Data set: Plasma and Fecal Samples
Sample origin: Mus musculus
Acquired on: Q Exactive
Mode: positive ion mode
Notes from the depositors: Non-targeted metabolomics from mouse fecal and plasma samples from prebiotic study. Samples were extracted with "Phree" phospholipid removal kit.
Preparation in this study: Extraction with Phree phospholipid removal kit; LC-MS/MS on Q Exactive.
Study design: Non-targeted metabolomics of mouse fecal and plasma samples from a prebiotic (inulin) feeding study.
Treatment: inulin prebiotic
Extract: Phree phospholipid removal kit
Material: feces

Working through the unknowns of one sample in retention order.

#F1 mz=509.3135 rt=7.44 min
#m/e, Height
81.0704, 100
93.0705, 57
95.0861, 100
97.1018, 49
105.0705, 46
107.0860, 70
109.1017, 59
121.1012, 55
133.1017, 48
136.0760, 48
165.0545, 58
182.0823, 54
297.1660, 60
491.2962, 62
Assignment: Small ions: 136.0760 C8H10NO+, 133.1017 C10H13+, 121.1012 C9H13+, 109.1017 C8H13+, 107.0860 C8H11+, 105.0705 C8H9+, 97.1018 C7H13+, 95.0861 C7H11+, 93.0705 C7H9+, 81.0704 C6H9+.

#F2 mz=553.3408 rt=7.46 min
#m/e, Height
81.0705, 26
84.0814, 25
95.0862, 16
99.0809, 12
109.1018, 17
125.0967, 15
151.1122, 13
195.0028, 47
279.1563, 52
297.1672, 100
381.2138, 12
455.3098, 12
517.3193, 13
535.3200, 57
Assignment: Mass differences fit 2 H2O to 517.3193. Small ions: 151.1122 C10H15O+, 125.0967 C8H13O+, 109.1018 C8H13+, 99.0809 C6H11O+, 95.0862 C7H11+, 84.0814 C5H10N+, 81.0705 C6H9+.

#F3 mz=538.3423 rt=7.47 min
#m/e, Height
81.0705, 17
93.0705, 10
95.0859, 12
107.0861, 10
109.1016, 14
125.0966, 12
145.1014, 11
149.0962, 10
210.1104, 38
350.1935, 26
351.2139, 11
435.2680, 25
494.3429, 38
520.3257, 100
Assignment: Small ions: 145.1014 C11H13+, 125.0966 C8H13O+, 109.1016 C8H13+, 107.0861 C8H11+, 95.0859 C7H11+, 93.0705 C7H9+, 81.0705 C6H9+.

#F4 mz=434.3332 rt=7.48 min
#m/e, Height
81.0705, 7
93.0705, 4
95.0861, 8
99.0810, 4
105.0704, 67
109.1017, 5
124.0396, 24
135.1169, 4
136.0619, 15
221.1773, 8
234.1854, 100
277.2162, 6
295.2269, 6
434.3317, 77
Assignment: Small ions: 124.0396 C6H6NO2+, 105.0704 C8H9+, 95.0861 C7H11+, 81.0705 C6H9+.

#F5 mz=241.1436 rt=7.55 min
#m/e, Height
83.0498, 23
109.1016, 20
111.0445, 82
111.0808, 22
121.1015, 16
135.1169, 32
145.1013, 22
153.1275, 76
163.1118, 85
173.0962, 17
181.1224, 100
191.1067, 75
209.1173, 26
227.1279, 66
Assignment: C13H21O4+; most likely C13H20O4 as [M+H]+. No structure assigned. Confidence 0.72.
Peak formulas, by exact mass: 83.0498: C5H7O+ (loss of C8H14O3) | 109.1016: C8H13+ (loss of C5H8O4) | 111.0445: C6H7O2+ (loss of C7H14O2) | 111.0808: C7H11O+ (loss of C6H10O3) | 121.1015: C9H13+ (loss of C4H8O4) | 135.1169: C10H15+ (loss of C3H6O4) | 145.1013: C11H13+ (loss of C2H8O4) | 153.1275: C10H17O+ (loss of C3H4O3) | 163.1118: C11H15O+ (loss of C2H6O3) | 173.0962: C12H13O+ (loss of CH8O3) | 181.1224: C11H17O2+ (loss of C2H4O2) | 191.1067: C12H15O2+ (loss of CH6O2) | 209.1173: C12H17O3+ (loss of CH4O) | 227.1279: C12H19O4+ (loss of CH2)
Chance of each structure for C13H20O4 [M+H]+: 0.09 methyl 7-(3-hydroxy-5-oxocyclopenten-1-yl)heptanoate, COC(=O)CCCCCCC1=CC(O)CC1=O | 0.09 methyl 7-(2,5-dioxocyclopentyl)heptanoate, COC(=O)CCCCCCC1C(=O)CCC1=O | 0.04 methyl 7-(2-methyl-5-oxo-2H-furan-4-yl)heptanoate, COC(=O)CCCCCCC1=CC(C)OC1=O | 0.04 methyl 7-(4-hydroxy-5-oxocyclopenten-1-yl)heptanoate, COC(=O)CCCCCCC1=CCC(O)C1=O | 0.74 other

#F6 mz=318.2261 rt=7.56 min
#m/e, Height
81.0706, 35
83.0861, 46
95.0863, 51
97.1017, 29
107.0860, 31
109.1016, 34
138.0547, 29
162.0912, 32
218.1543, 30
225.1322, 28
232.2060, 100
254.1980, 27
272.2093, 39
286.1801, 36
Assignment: Small ions: 109.1016 C8H13+, 107.0860 C8H11+, 97.1017 C7H13+, 95.0863 C7H11+, 83.0861 C6H11+, 81.0706 C6H9+. Candidate ion formulas, none certain: C16H32NO5+ 0.20.

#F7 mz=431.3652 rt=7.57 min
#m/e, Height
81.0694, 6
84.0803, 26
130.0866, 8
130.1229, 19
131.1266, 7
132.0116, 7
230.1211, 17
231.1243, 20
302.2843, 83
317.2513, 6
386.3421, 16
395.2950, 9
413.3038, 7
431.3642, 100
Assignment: Small ions: 130.1229 C7H16NO+, 130.0866 C6H12NO2+, 84.0803 C5H10N+, 81.0694 C6H9+. Candidate ion formulas, none certain: C27H47N2O2+ 0.20.

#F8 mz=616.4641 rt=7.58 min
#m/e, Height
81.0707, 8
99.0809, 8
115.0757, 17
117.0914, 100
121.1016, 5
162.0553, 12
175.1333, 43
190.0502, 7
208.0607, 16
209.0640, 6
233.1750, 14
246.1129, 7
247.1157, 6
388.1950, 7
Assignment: [M+NH4]+ of C30H62O11; probably PPG (10), CC(O)COC(C)COC(C)COC(C)COC(C)COC(C)COC(C)COC(C)COC(C)COC(C)CO or a near isomer. Class: Organooxygen compounds. A better scan would help confirm this. Confidence 0.85.
Peak formulas, by exact mass: 81.0707: C6H9+ | 99.0809: C6H11O+ | 115.0757: C6H11O2+ | 117.0914: C6H13O2+ | 121.1016: C9H13+ | 162.0553: C9H8NO2+ | 175.1333: C9H19O3+ | 190.0502: C10H8NO3+ | 208.0607: C10H10NO4+ | 233.1750: C12H25O4+ | 246.1129: C14H16NO3+
Chance of each structure for C30H62O11 [M+NH4]+: 0.39 PPG (10), CC(O)COC(C)COC(C)COC(C)COC(C)COC(C)COC(C)COC(C)COC(C)COC(C)CO | 0.08 CC(O)COC(C)COC(C)COC(C)COC(C)COCC(C)OCC(C)OCC(C)OCC(C)OCC(C)O | 0.53 other

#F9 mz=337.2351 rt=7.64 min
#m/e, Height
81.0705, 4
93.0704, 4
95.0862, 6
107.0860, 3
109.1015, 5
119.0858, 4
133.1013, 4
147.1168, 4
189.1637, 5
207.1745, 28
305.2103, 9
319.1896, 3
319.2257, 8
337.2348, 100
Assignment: Ion formula probably C18H34NaO4+. This ion alone may not settle the call. Confidence 0.86.
Peak formulas, by exact mass: 81.0705: C6H9+ | 93.0704: C7H9+ | 95.0862: C7H11+ | 107.0860: C8H11+ | 109.1015: C8H13+ | 119.0858: C9H11+ | 133.1013: C10H13+ | 147.1168: C11H15+ (loss of C7H19NaO4) | 207.1745: C14H23O+ (loss of C4H11NaO3) | 305.2103: C17H30NaO3+ (loss of CH4O) | 319.2257: C18H32NaO3+ (loss of H2O) | 337.2348: C18H34NaO4+ precursor

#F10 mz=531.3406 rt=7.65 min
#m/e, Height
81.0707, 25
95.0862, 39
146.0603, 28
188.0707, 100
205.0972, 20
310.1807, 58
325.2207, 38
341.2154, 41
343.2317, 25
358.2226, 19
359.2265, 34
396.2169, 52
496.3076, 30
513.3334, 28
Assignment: Small ions: 95.0862 C7H11+, 81.0707 C6H9+.

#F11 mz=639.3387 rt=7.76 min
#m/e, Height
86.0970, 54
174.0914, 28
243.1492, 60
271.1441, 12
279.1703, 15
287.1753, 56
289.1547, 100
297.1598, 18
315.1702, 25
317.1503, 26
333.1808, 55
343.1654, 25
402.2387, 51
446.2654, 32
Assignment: Small ions: 86.0970 C5H12N+.

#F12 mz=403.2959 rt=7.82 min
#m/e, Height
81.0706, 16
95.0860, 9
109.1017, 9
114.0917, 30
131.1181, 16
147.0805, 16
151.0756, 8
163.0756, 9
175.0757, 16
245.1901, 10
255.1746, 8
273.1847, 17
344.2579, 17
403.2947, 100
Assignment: Ion formula probably C24H39N2O3+. This ion alone may not settle the call. Confidence 0.86.
Peak formulas, by exact mass: 81.0706: C6H9+ | 95.0860: C7H11+ | 109.1017: C8H13+ | 114.0917: C6H12NO+ | 131.1181: C6H15N2O+ | 147.0805: C10H11O+ | 151.0756: C9H11O2+ | 163.0756: C10H11O2+ | 175.0757: C11H11O2+ | 245.1901: C17H25O+ (loss of C7H14N2O2) | 255.1746: C18H23O+ (loss of C6H16N2O2) | 273.1847: C18H25O2+ (loss of C6H14N2O) | 344.2579: C22H34NO2+ (loss of C2H5NO) | 403.2947: C24H39N2O3+ precursor

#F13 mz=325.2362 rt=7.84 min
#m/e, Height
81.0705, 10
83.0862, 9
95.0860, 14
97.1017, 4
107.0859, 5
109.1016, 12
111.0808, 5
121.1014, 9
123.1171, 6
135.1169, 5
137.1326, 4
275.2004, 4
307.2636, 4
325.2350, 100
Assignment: Ion formula probably C17H34NaO4+. Confidence 0.76.
Peak formulas, by exact mass: 81.0705: C6H9+ | 83.0862: C6H11+ | 95.0860: C7H11+ | 97.1017: C7H13+ | 107.0859: C8H11+ | 109.1016: C8H13+ | 111.0808: C7H11O+ | 121.1014: C9H13+ | 123.1171: C9H15+ | 135.1169: C10H15+ (loss of C7H19NaO4) | 137.1326: C10H17+ (loss of C7H17NaO4) | 325.2350: C17H34NaO4+ precursor

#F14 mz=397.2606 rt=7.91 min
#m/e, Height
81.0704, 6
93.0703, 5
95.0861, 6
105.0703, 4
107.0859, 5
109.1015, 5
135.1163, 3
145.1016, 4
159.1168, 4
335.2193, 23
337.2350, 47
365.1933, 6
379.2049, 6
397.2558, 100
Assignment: Small ions: 159.1168 C12H15+, 145.1016 C11H13+, 135.1163 C10H15+, 109.1015 C8H13+, 107.0859 C8H11+, 105.0703 C8H9+, 95.0861 C7H11+, 93.0703 C7H9+, 81.0704 C6H9+.

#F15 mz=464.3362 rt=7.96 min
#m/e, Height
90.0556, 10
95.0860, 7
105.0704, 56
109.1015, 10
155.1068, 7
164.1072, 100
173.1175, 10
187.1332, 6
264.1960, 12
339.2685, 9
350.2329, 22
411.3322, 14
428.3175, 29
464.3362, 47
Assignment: Tentatively Ala-DCA, CC(NC(=O)CCC(C)C1CCC2C3CCC4CC(O)CCC4(C)C3CC(O)C12C)C(=O)O or a related isomer (C27H45NO5, [M+H]+). Class: Steroids and steroid derivatives. A better scan would help confirm this. Confidence 0.60.
Peak formulas, by exact mass: 90.0556: C3H8NO2+ | 95.0860: C7H11+ | 105.0704: C8H9+ | 109.1015: C8H13+ | 155.1068: C9H15O2+ | 164.1072: C10H14NO+ | 173.1175: C9H17O3+ | 187.1332: C10H19O3+ | 264.1960: C16H26NO2+ | 339.2685: C24H35O+ (loss of C3H11NO4) | 350.2329: C20H32NO4+ (loss of C7H14O) | 428.3175: C27H42NO3+ (loss of 2 H2O) | 464.3362: C27H46NO5+ precursor

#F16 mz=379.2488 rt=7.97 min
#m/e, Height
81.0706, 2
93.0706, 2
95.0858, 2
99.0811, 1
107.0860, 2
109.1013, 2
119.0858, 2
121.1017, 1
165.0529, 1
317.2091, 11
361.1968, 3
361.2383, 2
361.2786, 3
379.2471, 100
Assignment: Mass differences fit H2O to 361.2383. Small ions: 121.1017 C9H13+, 119.0858 C9H11+, 109.1013 C8H13+, 107.0860 C8H11+, 99.0811 C6H11O+, 95.0858 C7H11+, 93.0706 C7H9+, 81.0706 C6H9+.

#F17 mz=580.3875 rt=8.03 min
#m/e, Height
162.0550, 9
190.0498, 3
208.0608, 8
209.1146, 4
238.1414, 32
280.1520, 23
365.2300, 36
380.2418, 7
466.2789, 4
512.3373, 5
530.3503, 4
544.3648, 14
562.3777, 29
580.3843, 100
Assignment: Mass differences fit H2O to 562.3777.

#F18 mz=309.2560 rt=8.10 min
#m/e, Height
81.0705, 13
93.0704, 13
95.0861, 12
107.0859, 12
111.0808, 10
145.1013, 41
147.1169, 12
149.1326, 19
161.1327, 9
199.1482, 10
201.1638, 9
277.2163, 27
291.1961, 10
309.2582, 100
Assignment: Ion formula probably C23H33+. Possibly formed in the source. Confidence 0.54.
Peak formulas, by exact mass: 81.0705: C6H9+ | 93.0704: C7H9+ | 95.0861: C7H11+ | 107.0859: C8H11+ | 145.1013: C11H13+ (loss of C12H20) | 147.1169: C11H15+ (loss of C12H18) | 149.1326: C11H17+ (loss of C12H16) | 161.1327: C12H17+ (loss of C11H16) | 199.1482: C15H19+ (loss of C8H14) | 201.1638: C15H21+ (loss of C8H12) | 309.2582: C23H33+ precursor

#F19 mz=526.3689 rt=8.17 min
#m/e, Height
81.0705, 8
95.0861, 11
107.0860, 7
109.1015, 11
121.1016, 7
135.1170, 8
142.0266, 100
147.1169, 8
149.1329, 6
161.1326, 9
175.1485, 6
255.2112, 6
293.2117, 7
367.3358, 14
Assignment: Small ions: 161.1326 C12H17+, 149.1329 C11H17+, 147.1169 C11H15+, 135.1170 C10H15+, 121.1016 C9H13+, 109.1015 C8H13+, 107.0860 C8H11+, 95.0861 C7H11+, 81.0705 C6H9+.

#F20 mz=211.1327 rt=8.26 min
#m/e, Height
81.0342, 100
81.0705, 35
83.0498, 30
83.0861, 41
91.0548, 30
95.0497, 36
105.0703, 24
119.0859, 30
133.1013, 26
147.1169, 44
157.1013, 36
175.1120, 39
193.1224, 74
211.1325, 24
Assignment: Mass differences fit H2O to 193.1224, 2 H2O to 175.1120, 3 H2O to 157.1013, CH2O2 + H2O to 147.1169. Small ions: 147.1169 C11H15+, 133.1013 C10H13+, 119.0859 C9H11+, 105.0703 C8H9+, 95.0497 C6H7O+, 91.0548 C7H7+, 83.0861 C6H11+, 83.0498 C5H7O+, 81.0705 C6H9+, 81.0342 C5H5O+.

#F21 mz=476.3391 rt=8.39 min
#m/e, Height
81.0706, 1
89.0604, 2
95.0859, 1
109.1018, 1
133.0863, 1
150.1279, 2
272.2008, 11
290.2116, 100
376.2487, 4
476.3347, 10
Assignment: Candidate ion formulas, none certain: C28H46NO5+ 0.41.

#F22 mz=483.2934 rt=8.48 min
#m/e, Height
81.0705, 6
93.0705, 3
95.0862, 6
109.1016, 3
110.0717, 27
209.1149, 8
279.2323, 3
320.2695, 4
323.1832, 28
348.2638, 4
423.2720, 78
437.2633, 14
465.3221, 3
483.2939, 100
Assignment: Mass differences fit C2H4O2 to 423.2720. Small ions: 95.0862 C7H11+, 81.0705 C6H9+.

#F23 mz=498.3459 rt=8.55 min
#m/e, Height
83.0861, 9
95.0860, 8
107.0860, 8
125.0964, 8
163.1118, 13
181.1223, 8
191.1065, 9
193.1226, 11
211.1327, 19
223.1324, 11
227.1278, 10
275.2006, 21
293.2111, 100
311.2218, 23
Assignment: Small ions: 125.0964 C8H13O+, 107.0860 C8H11+, 95.0860 C7H11+, 83.0861 C6H11+.

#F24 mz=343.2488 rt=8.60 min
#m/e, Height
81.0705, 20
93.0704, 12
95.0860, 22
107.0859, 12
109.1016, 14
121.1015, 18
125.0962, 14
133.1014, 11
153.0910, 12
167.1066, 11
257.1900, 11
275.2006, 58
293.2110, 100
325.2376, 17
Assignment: C19H35O5+; most likely C19H34O5 as [M+H]+. No structure assigned. Confidence 0.89.
Peak formulas, by exact mass: 81.0705: C6H9+ | 93.0704: C7H9+ | 95.0860: C7H11+ | 107.0859: C8H11+ | 109.1016: C8H13+ | 121.1015: C9H13+ | 125.0962: C8H13O+ | 133.1014: C10H13+ | 153.0910: C9H13O2+ (loss of C10H22O3) | 167.1066: C10H15O2+ (loss of C9H20O3) | 257.1900: C18H25O+ (loss of CH10O4) | 275.2006: C18H27O2+ (loss of CH8O3) | 293.2110: C18H29O3+ (loss of CH6O2) | 325.2376: C19H33O4+ (loss of H2O)
Chance of each structure for C19H34O5 [M+H]+: 0.09 13-Hydroxy-9-methoxy-10-oxo-11-octadecenoic acid, CCCCCC(O)C=CC(=O)C(CCCCCCCC(=O)O)OC | 0.91 other

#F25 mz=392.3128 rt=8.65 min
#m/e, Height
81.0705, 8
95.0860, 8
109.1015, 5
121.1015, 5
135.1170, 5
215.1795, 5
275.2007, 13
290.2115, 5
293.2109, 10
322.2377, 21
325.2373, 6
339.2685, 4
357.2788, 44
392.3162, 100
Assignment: Ion formula probably C24H42NO3+. Confidence 0.80.
Peak formulas, by exact mass: 81.0705: C6H9+ | 95.0860: C7H11+ | 109.1015: C8H13+ | 121.1015: C9H13+ | 135.1170: C10H15+ | 215.1795: C16H23+ (loss of C8H19NO3) | 275.2007: C18H27O2+ (loss of C6H15NO) | 290.2115: C18H28NO2+ (loss of C6H14O) | 293.2109: C18H29O3+ (loss of C6H13N) | 322.2377: C19H32NO3+ (loss of C5H10) | 339.2685: C24H35O+ (loss of 2 H2O + NH3) | 357.2788: C24H37O2+ (loss of H2O + NH3) | 392.3162: C24H42NO3+ precursor

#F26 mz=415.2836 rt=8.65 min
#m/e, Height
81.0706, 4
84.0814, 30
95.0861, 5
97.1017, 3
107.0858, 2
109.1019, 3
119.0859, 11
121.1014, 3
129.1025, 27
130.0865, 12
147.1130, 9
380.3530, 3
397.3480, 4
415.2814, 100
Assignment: Small ions: 147.1130 C6H15N2O2+, 129.1025 C6H13N2O+, 121.1014 C9H13+, 119.0859 C9H11+, 109.1019 C8H13+, 107.0858 C8H11+, 97.1017 C7H13+, 95.0861 C7H11+, 84.0814 C5H10N+, 81.0706 C6H9+.

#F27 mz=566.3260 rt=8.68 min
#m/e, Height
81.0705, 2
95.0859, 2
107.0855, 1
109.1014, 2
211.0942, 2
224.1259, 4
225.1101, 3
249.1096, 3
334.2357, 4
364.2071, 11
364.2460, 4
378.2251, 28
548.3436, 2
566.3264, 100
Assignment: Small ions: 109.1014 C8H13+, 95.0859 C7H11+, 81.0705 C6H9+.

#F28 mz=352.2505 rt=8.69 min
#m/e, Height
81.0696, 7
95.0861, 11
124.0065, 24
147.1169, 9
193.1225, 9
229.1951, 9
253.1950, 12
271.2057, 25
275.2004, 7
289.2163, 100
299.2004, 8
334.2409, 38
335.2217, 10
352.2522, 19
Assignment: Mass differences fit H2O to 334.2409. Small ions: 147.1169 C11H15+, 95.0861 C7H11+, 81.0696 C6H9+.

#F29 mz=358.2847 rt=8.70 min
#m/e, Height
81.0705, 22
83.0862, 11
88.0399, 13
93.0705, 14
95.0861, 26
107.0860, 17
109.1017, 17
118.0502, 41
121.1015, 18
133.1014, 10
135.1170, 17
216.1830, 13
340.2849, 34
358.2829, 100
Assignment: Small ions: 135.1170 C10H15+, 133.1014 C10H13+, 121.1015 C9H13+, 118.0502 C4H8NO3+, 109.1017 C8H13+, 107.0860 C8H11+, 95.0861 C7H11+, 93.0705 C7H9+, 88.0399 C3H6NO2+, 83.0862 C6H11+, 81.0705 C6H9+.
